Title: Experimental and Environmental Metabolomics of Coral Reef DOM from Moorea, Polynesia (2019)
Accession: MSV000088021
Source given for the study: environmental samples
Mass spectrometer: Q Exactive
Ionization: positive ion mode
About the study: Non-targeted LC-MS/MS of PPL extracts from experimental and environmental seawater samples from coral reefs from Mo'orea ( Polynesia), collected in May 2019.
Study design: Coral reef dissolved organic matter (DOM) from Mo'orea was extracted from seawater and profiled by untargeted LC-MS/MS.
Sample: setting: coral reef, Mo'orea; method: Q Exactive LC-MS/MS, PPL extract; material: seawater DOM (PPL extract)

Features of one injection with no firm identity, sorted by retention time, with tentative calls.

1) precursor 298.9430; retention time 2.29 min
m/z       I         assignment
172.9553  4
184.0074  4
192.1010  3
218.9764  6         C12H5Cl2+
219.9843  92        C12H6Cl2+•
222.9721  4         C11H5Cl2O+
234.9712  5         C12H5Cl2O+
235.9799  4
236.9875  10
253.9446  3
254.0318  9
254.9537  7         C12H6Cl3+
263.9742  47        C13H6Cl2O2+•
280.9328  5         C13H4Cl3O+
281.1139  3
282.0984  6
282.1354  3
298.9430  100       C13H6Cl3O2+ precursor
Result: Ion formula probably C13H6Cl3O2+. (p = 0.81)

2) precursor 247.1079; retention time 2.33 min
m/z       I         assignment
101.0599  2
124.0870  22
156.1017  1
159.1175  2         C12H15+
173.0964  1
174.0793  6         C10H10N2O+•
175.0872  2
187.1121  3
201.1026  5         C12H13N2O+
201.1273  1
229.0977  44        C13H13N2O2+
229.1215  3
247.1082  100       C13H15N2O3+ precursor
Result: Likely formula C13H14N2O3 ([M+H]+, ion C13H15N2O3+). (p = 0.87)

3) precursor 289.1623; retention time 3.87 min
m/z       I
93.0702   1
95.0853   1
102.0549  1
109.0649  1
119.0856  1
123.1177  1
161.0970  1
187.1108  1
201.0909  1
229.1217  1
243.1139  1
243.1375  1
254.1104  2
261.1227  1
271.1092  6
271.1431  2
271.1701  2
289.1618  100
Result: Ion formula C12H26NaO6+; adduct and structure open. Another ion of the same compound would help confirm this.
